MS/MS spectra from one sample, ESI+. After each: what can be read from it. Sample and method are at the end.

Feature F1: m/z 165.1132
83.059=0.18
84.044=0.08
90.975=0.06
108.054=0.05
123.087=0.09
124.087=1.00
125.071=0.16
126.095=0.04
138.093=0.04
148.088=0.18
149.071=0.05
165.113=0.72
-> Best ion formula, uncertain: C8H13N4+. A better scan would help confirm this. Estimated probability 0.88. Retention 10.0 min.
Peaks:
  165.113 C8H13N4+ precursor
  124.087 C6H10N3+ loss of C2H3N

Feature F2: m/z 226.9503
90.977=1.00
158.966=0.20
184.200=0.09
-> Reads as salt cluster ion (C3H3O6Na4+). Estimated probability 0.97. Retention 10.1 min.

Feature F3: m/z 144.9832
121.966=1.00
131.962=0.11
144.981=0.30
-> Best ion formula, uncertain: C5H2N2NaS+. This spectrum alone may not be enough to confirm it. Much of the strong signal is not assigned to this ion. Retention 10.3 min.

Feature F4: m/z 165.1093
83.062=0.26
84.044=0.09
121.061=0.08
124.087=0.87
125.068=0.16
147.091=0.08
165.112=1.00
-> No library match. Formula: undetermined. Retention 10.5 min.

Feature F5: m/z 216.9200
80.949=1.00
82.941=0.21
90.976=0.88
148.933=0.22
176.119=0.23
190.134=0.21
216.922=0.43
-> Likely inorganic or metal-containing ion. A better scan would help confirm this. Estimated probability 0.77. Retention 10.2 min.

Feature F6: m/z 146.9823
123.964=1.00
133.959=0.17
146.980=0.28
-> Likely inorganic or metal-containing ion. Estimated probability 0.80. Retention 10.1 min.

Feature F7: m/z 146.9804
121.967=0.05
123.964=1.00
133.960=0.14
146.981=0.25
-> Likely inorganic or metal-containing ion. Estimated probability 0.80. Retention 10.4 min.

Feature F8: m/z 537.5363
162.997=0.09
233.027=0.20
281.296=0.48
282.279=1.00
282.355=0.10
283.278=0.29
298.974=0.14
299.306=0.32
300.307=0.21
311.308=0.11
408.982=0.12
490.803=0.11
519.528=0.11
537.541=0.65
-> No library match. Candidate ion formulas, none certain: C34H69N2O2+, score 0.43. Retention 10.5 min.

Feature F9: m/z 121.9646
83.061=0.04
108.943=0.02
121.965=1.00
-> Likely inorganic or metal-containing ion. A better scan would help confirm this. Estimated probability 0.55. Retention 10.3 min.

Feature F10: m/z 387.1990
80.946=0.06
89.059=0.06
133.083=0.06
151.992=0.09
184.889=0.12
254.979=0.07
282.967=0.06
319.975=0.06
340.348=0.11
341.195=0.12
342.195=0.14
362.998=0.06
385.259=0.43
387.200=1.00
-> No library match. Formula: undetermined. Losses from the precursor: CH2O2 to 341.195. By mass alone: 89.059 C4H9O2+. Retention 10.2 min.

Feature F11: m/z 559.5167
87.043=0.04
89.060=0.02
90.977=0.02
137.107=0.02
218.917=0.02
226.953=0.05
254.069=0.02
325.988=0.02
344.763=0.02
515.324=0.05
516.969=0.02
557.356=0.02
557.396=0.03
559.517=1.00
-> Best ion formula, uncertain: C34H68N2NaO2+. Another ion of the same compound would help confirm this. Retention 10.5 min.

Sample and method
Organism or sample type: Homo sapiens
Mass spectrometer: maXis
Study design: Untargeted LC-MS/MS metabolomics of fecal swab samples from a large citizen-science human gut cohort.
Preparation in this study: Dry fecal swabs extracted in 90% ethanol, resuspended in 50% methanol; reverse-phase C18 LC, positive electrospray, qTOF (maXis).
Clinical group: unhealthy (not otherwise specified)
Material: feces
Extract: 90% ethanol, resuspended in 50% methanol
Data set: AmericanGut3K dataset
Tags: Fecal
